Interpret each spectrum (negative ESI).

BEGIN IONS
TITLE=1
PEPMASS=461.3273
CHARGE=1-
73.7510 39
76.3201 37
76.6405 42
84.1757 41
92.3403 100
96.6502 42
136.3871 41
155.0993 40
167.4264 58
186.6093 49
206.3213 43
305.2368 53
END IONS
Ion formula probably C28H45O5-. A better scan would help confirm this. Much of the strong signal is not assigned to this ion. Elutes at 406 s. CE 60.

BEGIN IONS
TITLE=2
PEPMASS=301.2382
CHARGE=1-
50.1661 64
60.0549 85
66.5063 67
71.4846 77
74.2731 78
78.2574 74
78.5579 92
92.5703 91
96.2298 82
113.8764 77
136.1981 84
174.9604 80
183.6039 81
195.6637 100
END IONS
Ion formula probably C17H33O4-. Much of the strong signal is not assigned to this ion. Elutes at 408 s. CE 60.

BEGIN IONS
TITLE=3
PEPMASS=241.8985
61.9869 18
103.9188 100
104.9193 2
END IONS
Likely inorganic or metal-containing ion. A better scan would help confirm this. Elutes at 410 s. CE 60.

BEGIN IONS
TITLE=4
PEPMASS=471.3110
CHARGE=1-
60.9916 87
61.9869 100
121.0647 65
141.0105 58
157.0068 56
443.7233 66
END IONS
Ion formula probably C29H43O5-. A better scan would help confirm this. Much of the strong signal is not assigned to this ion. Elutes at 410 s. CE 60.

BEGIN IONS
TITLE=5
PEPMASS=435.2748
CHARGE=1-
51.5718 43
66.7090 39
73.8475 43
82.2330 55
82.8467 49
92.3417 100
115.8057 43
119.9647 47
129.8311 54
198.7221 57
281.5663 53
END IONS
Composition C25H39O6-; not identified further. A better scan would help confirm this. Much of the strong signal is not assigned to this ion. Elutes at 412 s. CE 60.

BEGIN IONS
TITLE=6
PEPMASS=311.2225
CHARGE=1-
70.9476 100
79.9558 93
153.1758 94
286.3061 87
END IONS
Ion formula probably C18H31O4-. Much of the strong signal is not assigned to this ion. Elutes at 412 s. CE 60.

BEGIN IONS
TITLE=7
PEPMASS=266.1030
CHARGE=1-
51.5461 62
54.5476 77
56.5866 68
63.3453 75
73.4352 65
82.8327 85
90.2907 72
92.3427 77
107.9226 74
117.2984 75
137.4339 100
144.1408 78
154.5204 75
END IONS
Ion formula probably C13H16NO5-. A better scan would help confirm this. Much of the strong signal is not assigned to this ion. Elutes at 412 s. CE 60.

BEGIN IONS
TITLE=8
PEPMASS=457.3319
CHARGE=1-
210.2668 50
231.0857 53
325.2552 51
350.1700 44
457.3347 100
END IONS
Ion formula probably C29H45O4-. Elutes at 414 s. CE 60.

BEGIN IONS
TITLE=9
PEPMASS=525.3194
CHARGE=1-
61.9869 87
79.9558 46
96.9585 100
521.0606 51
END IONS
Ion formula probably C30H46NaO6-. This ion alone may not settle the call. Much of the strong signal is not assigned to this ion. Elutes at 414 s. CE 60.

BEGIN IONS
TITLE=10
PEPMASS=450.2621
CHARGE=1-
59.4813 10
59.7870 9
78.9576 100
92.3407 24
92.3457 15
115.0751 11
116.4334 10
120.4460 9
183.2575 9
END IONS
Ion formula probably C21H41NO7P-. A better scan would help confirm this. Elutes at 417 s. CE 60.

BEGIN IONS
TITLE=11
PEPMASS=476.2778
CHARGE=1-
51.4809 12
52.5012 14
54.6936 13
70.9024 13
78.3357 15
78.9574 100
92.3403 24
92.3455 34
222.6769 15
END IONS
Ion formula probably C23H43NO7P-. A better scan would help confirm this. Much of the strong signal is not assigned to this ion. Elutes at 417 s. CE 60.

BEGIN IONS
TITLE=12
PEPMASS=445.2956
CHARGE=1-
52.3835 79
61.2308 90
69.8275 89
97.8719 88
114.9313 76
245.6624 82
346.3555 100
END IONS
Ion formula probably C27H41O5-. Much of the strong signal is not assigned to this ion. Elutes at 417 s. CE 60.

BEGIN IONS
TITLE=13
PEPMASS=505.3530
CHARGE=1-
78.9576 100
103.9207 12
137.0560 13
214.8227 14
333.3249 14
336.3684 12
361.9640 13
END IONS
Composition C30H49O6-; not identified further. A better scan would help confirm this. Much of the strong signal is not assigned to this ion. Elutes at 419 s. CE 60.

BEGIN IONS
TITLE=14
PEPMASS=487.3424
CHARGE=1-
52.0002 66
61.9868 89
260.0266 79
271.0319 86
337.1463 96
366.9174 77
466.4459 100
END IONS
Ion formula probably C30H47O5-. A better scan would help confirm this. Much of the strong signal is not assigned to this ion. Elutes at 419 s. CE 60.

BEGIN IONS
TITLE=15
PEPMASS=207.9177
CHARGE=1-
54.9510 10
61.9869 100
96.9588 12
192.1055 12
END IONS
Likely inorganic or metal-containing ion. Elutes at 419 s. CE 60.

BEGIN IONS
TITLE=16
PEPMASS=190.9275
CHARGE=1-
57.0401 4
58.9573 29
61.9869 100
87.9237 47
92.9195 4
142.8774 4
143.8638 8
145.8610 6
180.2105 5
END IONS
Likely inorganic or metal-containing ion. Elutes at 421 s. CE 60.

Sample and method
Species: Rattus norvegicus
Instrument: Thermo Q Exactive Orbitrap
Dose: 100 mg/kg body weight
Material: feces
Health: CCl4-induced liver fibrosis
Time: 2 weeks
This injection: sample source: Sily
Dataset: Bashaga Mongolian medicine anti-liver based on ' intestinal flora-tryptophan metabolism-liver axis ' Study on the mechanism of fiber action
